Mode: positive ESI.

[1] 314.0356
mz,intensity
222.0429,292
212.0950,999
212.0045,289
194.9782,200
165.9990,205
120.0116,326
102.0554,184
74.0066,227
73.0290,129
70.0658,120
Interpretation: Low-mass fragments fit 102.0554 C4H8NO2+, 73.0290 C3H5O2+, 70.0658 C4H8N+. No confident formula. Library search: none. It comes off at 9.6 min. Energy setting: 35.

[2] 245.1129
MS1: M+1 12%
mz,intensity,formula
245.1132,313,C10H17N2O5+ (precursor)
184.0903,72,
181.0608,37,
148.0605,36,
134.0449,184,C4H8NO4+
88.0398,53,C3H6NO2+
84.0814,48,C5H10N+
84.0450,160,C4H6NO+
70.0658,999,C4H8N+
Interpretation: [M+H]+ of C10H16N2O5; a weak lead is Prolylglutamic acid, O=C(O)CCC(NC(=O)C1CCCN1)C(=O)O or something close to it. Class: Carboxylic acids and derivatives. It comes off at 9.4 min. Energy setting: 35.
Structure candidates for C10H16N2O5 [M+H]+, most likely first: Prolylglutamic acid, O=C(O)CCC(NC(=O)C1CCCN1)C(=O)O 53%; none of these 47%

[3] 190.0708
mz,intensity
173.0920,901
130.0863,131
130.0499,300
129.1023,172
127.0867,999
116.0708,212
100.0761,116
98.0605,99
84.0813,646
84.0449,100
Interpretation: C7H12NO5+; most likely C7H11NO5 as [M+H]+. No structure assigned. Much of the strong signal is not assigned to this ion. The spectrum may be mixed. It comes off at 9.5 min. Energy setting: 35.

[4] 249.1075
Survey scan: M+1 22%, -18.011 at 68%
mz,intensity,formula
231.0974,428,C9H15N2O5+
203.0484,999,
148.0603,875,C5H10NO4+
130.0500,581,C5H8NO3+
120.0657,708,C4H10NO3+
102.0554,363,C4H8NO2+
84.0813,431,C5H10N+
84.0449,564,C4H6NO+
74.0607,971,C3H8NO+
70.0658,327,C4H8N+
Interpretation: C9H17N2O6+; most likely C9H16N2O6 as [M+H]+. No structure assigned. Class: Carboxylic acids and derivatives. It comes off at 9.4 min. Energy setting: 35.

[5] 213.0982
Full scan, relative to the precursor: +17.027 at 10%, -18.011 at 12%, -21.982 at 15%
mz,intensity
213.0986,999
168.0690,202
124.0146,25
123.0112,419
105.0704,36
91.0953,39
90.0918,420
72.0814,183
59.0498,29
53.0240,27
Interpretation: The ion is C7H18NO4S+. The selected precursor is its M+1 isotope peak. It comes off at 9.3 min. Energy setting: 35.

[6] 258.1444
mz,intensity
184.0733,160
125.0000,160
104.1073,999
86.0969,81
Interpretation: Candidate ion formulas, none certain: C11H20N3O4+ (score 0.94, explains 80%). If C11H20N3O4+: main product ions: 104.1073 C5H14NO+, 86.0969 C5H12N+. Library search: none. The spectrum may be mixed. It comes off at 9.2 min. Energy setting: 35.

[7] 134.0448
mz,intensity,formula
116.0343,125,C4H6NO3+
91.0587,200,
88.0399,731,C3H6NO2+
83.9474,134,
75.9035,139,
74.0242,999,C2H4NO2+
73.8798,135,
70.9040,130,
62.9627,114,
50.0531,112,
Interpretation: C4H8NO4+; most likely C4H7NO4 as [M+H]+. No structure assigned. A better scan would help confirm this. It comes off at 9.6 min. Energy setting: 35.
Structure candidates for C4H7NO4 [M+H]+, most likely first: Aspartic acid, NC(CC(=O)O)C(=O)O 43%; none of these 57%

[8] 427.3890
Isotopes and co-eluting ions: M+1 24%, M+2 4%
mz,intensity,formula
338.3416,60,C22H44NO+
329.1930,48,
187.0715,31,
159.0765,42,C6H11N2O3+
141.0659,40,
136.0619,72,
102.0552,32,
90.0554,999,C3H8NO2+
70.0658,113,C4H8N+
Interpretation: Tentatively the lipid FA 22:1 amide of alanine (C25H47NO3, [M+NH4]+). It comes off at 9.3 min. Energy setting: 35.

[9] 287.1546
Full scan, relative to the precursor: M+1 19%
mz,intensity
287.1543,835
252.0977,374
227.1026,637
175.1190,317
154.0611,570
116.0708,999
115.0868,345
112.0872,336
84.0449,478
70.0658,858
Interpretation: Low-mass fragments fit 154.0611 C6H8N3O2+, 116.0708 C5H10NO2+, 115.0868 C5H11N2O+, 112.0872 C5H10N3+, 84.0449 C4H6NO+, 70.0658 C4H8N+. Possible markers: 84.0449 (glutamate or glutamine fragment), 70.0658 (proline immonium). No confident formula. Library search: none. It comes off at 9.6 min. Energy setting: 35.

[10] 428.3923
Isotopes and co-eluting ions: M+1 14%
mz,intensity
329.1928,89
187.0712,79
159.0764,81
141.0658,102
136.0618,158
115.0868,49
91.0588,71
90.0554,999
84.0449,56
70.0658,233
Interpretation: Low-mass fragments fit 159.0764 C6H11N2O3+, 141.0658 C6H9N2O2+, 136.0618 C5H6N5+, 90.0554 C3H8NO2+, 84.0449 C4H6NO+, 70.0658 C4H8N+. Possible markers: 136.0618 (protonated adenine), 70.0658 (proline immonium). No confident formula. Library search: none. It comes off at 9.3 min. Energy setting: 35.

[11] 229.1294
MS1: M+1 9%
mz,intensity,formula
229.1295,899,C9H17N4O3+ (precursor)
212.1029,140,C9H14N3O3+
186.1060,438,
184.1081,173,C8H14N3O2+
166.0975,522,C8H12N3O+
127.0326,771,
116.0709,614,C5H10NO2+
114.0664,682,C4H8N3O+
70.0658,999,C4H8N+
60.0815,168,C3H10N+
Interpretation: Tentatively CC1NC(=NCCCC(N)C(=O)O)N=C1O (C9H16N4O3, [M+H]+). It comes off at 9.2 min. Energy setting: 35.
Structure candidates for C9H16N4O3 [M+H]+, most likely first: CC1NC(=NCCCC(N)C(=O)O)N=C1O 68%; CC1N=C(NC(CCCN)C(=O)O)NC1=O 4%; CC1C(=O)NC(=N)N1CCCC(N)C(=O)O 4%; none of these 24%

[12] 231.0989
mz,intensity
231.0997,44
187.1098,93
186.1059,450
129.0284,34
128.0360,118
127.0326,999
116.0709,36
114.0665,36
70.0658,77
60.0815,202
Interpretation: The ion is C9H16N3O2S+. The selected precursor is its M+1 isotope peak. It comes off at 9.2 min. Energy setting: 35.

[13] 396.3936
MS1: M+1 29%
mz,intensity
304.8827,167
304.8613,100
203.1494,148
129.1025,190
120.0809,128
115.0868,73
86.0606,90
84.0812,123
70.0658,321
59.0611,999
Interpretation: Low-mass fragments fit 129.1025 C6H13N2O+, 120.0809 C8H10N+, 115.0868 C5H11N2O+, 86.0606 C4H8NO+, 84.0812 C5H10N+, 70.0658 C4H8N+, 59.0611 C2H7N2+. Possible markers: 70.0658 (proline immonium). Candidate ion formulas, none certain: C24H50N3O+ (score 0.11, explains 47%). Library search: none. It comes off at 9.5 min. Energy setting: 35.

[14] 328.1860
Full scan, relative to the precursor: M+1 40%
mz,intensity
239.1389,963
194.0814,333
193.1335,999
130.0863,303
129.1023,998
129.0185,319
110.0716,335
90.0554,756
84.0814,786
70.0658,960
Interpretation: Low-mass fragments fit 130.0863 C6H12NO2+, 129.1023 C6H13N2O+, 129.0185 C5H5O4+, 110.0716 C5H8N3+, 90.0554 C3H8NO2+, 84.0814 C5H10N+, 70.0658 C4H8N+. Possible markers: 110.0716 (histidine immonium), 84.0814 (lysine or pipecolate immonium), 70.0658 (proline immonium). No confident formula. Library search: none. It comes off at 9.3 min. Energy setting: 35.

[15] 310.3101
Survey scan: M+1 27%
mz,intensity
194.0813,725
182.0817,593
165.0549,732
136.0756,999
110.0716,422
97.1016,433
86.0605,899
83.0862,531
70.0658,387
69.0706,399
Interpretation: The ion is C20H40NO+. It comes off at 9.2 min. Energy setting: 35.

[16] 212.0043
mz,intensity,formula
194.9779,117,C5H7O4S2+
168.0689,485,
165.9993,95,C4H8NO2S2+
123.0112,959,C3H7O3S+
120.0116,325,C3H6NO2S+
90.0918,999,
74.0066,123,C2H4NS+
73.0291,153,C3H5O2+
72.0814,400,C4H10N+
53.0240,102,
Interpretation: Tentative composition C5H10NO4S2+. The spectrum may be mixed. It comes off at 9.4 min. Energy setting: 35.

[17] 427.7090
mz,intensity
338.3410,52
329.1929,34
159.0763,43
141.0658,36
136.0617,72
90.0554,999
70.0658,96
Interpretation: Low-mass fragments fit 90.0554 C3H8NO2+, 70.0658 C4H8N+. No confident formula. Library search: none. The spectrum may be mixed. It comes off at 9.3 min. Energy setting: 35.

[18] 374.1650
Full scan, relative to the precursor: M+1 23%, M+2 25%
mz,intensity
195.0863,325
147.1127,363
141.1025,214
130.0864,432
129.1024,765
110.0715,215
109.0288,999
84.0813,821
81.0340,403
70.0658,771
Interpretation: Low-mass fragments fit 147.1127 C6H15N2O2+, 141.1025 C7H13N2O+, 130.0864 C6H12NO2+, 129.1024 C6H13N2O+, 110.0715 C5H8N3+, 109.0288 C6H5O2+, 84.0813 C5H10N+, 81.0340 C5H5O+, 70.0658 C4H8N+. Possible markers: 110.0715 (histidine immonium), 84.0813 (lysine or pipecolate immonium), 70.0658 (proline immonium). No confident formula. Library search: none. It comes off at 9.3 min. Energy setting: 35.

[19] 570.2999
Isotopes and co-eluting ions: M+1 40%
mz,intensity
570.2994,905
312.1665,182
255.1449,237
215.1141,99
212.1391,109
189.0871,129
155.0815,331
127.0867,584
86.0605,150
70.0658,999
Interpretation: Low-mass fragments fit 127.0867 C6H11N2O+, 86.0605 C4H8NO+, 70.0658 C4H8N+. Possible markers: 70.0658 (proline immonium). Candidate ion formulas, none certain: C23H40N9O8+ (score 0.14, explains 100%). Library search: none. It comes off at 9.4 min. Energy setting: 35.

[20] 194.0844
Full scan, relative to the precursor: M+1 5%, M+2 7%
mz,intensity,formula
194.0845,999,C7H16NO3S+ (precursor)
148.0429,55,C5H10NO2S+
147.0804,36,
135.0441,106,
134.0271,31,C4H8NO2S+
123.0112,269,C3H7O3S+
72.0814,530,C4H10N+
71.0736,53,
70.0658,51,C4H8N+
56.0502,63,C3H6N+
Interpretation: Tentative composition C7H16NO3S+. It comes off at 9.4 min. Energy setting: 35.

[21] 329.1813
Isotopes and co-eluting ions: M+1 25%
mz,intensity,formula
329.1822,615,C14H25N4O5+ (precursor)
239.1387,282,C12H19N2O3+
175.1188,322,C6H15N4O2+
155.0815,314,C7H11N2O2+
147.1127,419,C6H15N2O2+
130.0864,431,C6H12NO2+
129.1024,999,C6H13N2O+
90.0554,292,C3H8NO2+
84.0813,638,C5H10N+
70.0658,578,C4H8N+
Interpretation: Tentative composition C14H25N4O5+. It comes off at 9.2 min. Energy setting: 35.

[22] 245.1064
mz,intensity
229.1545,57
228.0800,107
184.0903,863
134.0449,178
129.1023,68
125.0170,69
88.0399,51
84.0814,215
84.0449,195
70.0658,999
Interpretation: Candidate ion formulas, none certain: C9H17N4O2S+ (score 0.79, explains 76%). If right, neutral C9H16N4O2S, [M+H]+. If C9H17N4O2S+: peaks explained: 228.0800 C9H14N3O2S+, 184.0903 C8H14N3S+, 129.1023 C6H13N2O+, 125.0170 C5H5N2S+, 88.0399 C3H6NO2+, 84.0814 C5H10N+, 84.0449 C4H6NO+, 70.0658 C4H8N+. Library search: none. The spectrum may be mixed. It comes off at 9.2 min. Energy setting: 35.

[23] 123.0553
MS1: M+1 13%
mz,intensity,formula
123.0555,999,C6H7N2O+ (precursor)
106.0400,11,
96.0448,41,C5H6NO+
95.0608,34,C5H7N2+
80.0501,74,C5H6N+
Interpretation: [M+H]+ of C6H6N2O; a weak lead is Nicotinamide, NC(=O)c1cccnc1 or something close to it. It comes off at 9.3 min. Energy setting: 35.
Structure candidates for C6H6N2O [M+H]+, most likely first: Nicotinamide, NC(=O)c1cccnc1 45%; Isonicotinamide, NC(=O)c1ccncc1 4%; none of these 51%

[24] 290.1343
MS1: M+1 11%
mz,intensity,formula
219.0976,327,C8H15N2O5+
173.0921,222,C7H13N2O3+
148.0603,999,C5H10NO4+
143.0816,362,C6H11N2O2+
130.0500,254,C5H8NO3+
129.1024,354,C6H13N2O+
115.0868,698,C5H11N2O+
102.0553,248,C4H8NO2+
84.0813,507,C5H10N+
84.0451,173,C4H6NO+
Interpretation: [M+H]+ of C11H19N3O6; a weak lead is Ala-Ala-Glu, CC(N)C(=O)NC(C)C(=O)NC(CCC(=O)O)C(=O)O or something close to it. It comes off at 9.2 min. Energy setting: 35.
Structure candidates for C11H19N3O6 [M+H]+, most likely first: Ala-Ala-Glu, CC(N)C(=O)NC(C)C(=O)NC(CCC(=O)O)C(=O)O 64%; none of these 36%

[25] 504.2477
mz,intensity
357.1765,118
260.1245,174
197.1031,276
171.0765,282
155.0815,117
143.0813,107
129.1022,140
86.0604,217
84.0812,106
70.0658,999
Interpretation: Low-mass fragments fit 171.0765 C7H11N2O3+, 143.0813 C6H11N2O2+, 86.0604 C4H8NO+, 84.0812 C5H10N+, 70.0658 C4H8N+. Possible markers: 70.0658 (proline immonium). Candidate ion formulas, none certain: C21H38N5O7S+ (score 0.10, explains 100%). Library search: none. It comes off at 9.6 min. Energy setting: 35.

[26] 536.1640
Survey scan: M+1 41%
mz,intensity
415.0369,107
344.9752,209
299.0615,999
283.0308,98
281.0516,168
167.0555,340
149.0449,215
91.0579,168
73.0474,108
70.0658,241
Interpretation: Low-mass fragments fit 149.0449 C5H9O5+, 70.0658 C4H8N+. Possible markers: 70.0658 (proline immonium). No confident formula. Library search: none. It comes off at 9.5 min. Energy setting: 35.

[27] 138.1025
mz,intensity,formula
138.1027,671,C7H12N3+ (precursor)
109.0641,41,
96.0644,48,
95.0609,999,C5H7N2+
88.0497,35,
75.0632,63,
74.0793,55,
74.0173,35,
70.9804,35,
51.9300,37,
Interpretation: The ion is C7H12N3+. A better scan would help confirm this. It comes off at 9.2 min. Energy setting: 35.

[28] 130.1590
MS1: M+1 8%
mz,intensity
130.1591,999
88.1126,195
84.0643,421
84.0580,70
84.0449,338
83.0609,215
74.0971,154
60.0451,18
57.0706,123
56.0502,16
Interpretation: The ion is C8H20N+. A better scan would help confirm this. It comes off at 9.3 min. Energy setting: 35.

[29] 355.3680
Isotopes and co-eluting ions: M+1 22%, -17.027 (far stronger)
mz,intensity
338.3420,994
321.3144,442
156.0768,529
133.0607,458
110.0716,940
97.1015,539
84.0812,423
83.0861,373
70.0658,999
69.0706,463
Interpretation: C22H47N2O+; most likely C22H43NO as [M+NH4]+. No structure assigned. It comes off at 9.4 min. Energy setting: 35.

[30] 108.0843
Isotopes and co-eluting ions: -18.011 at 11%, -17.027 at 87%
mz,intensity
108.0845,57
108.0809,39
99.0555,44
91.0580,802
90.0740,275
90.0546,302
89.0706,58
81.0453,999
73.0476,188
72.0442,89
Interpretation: Losses from the precursor: NH3 to 91.0580, H2O to 90.0740, H2O + NH3 to 73.0476. No confident formula. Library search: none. It comes off at 9.5 min. Energy setting: 35.

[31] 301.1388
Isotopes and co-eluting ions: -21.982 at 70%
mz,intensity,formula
301.1389,999,C13H21N2O6+ (precursor)
215.1028,262,C9H15N2O4+
211.1077,181,C10H15N2O3+
179.0810,80,C9H11N2O2+
137.0710,254,C7H9N2O+
129.1023,239,C6H13N2O+
125.0710,104,C6H9N2O+
87.0446,455,C4H7O2+
84.0814,284,C5H10N+
70.0658,160,C4H8N+
Interpretation: Tentative composition C13H21N2O6+. The call may need more than this one scan. It comes off at 9.5 min. Energy setting: 35.

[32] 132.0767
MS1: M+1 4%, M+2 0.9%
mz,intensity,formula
132.0768,746,C4H10N3O2+ (precursor)
90.0555,999,C3H8NO2+
87.0559,33,
86.0606,55,
Interpretation: [M+H]+ of C4H9N3O2, probably Creatine, CN(CC(=O)O)C(=N)N. It comes off at 9.2 min. Energy setting: 35.
Structure candidates for C4H9N3O2 [M+H]+, most likely first: Creatine, CN(CC(=O)O)C(=N)N 87%; none of these 13%

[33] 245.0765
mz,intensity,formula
181.0607,33,
147.1128,94,
134.0449,190,C4H8NO4+
130.0863,52,C6H12NO2+
129.1024,72,C6H13N2O+
88.0398,53,C3H6NO2+
84.0813,147,C5H10N+
84.0450,181,C4H6NO+
70.0658,999,C4H8N+
Interpretation: C9H13N2O6+; most likely C9H12N2O6 as [M+H]+. No structure assigned. The spectrum may be mixed. It comes off at 9.6 min. Energy setting: 35.
Structure candidates, most likely first: PyroGlu-Asp, O=C(O)CC(NC(=O)C1CCC(=O)N1)C(=O)O as [M+H]+ 50%; NC(CCC(=O)O)C(=O)NC(CC(=O)O)C(=O)O as [M+H-H2O]+ 4%; none of these 46%

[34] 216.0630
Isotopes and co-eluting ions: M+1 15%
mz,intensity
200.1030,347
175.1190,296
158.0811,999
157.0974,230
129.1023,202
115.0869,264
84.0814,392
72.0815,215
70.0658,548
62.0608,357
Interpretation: The ion is C5H15NO6P+. A better scan would help confirm this. It comes off at 9.5 min. Energy setting: 35.

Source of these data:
Species: Bacteroides fragilis
MS platform: Thermo Q-Exactive HF
Preparation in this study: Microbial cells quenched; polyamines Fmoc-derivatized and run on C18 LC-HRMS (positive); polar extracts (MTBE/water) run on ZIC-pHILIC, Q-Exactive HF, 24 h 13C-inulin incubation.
Run details: treatment: 13C-labelled inulin tracer; time: 24 h; material: microbial cells; strain: ATCC 25285; method: HILIC-HRMS
Dataset: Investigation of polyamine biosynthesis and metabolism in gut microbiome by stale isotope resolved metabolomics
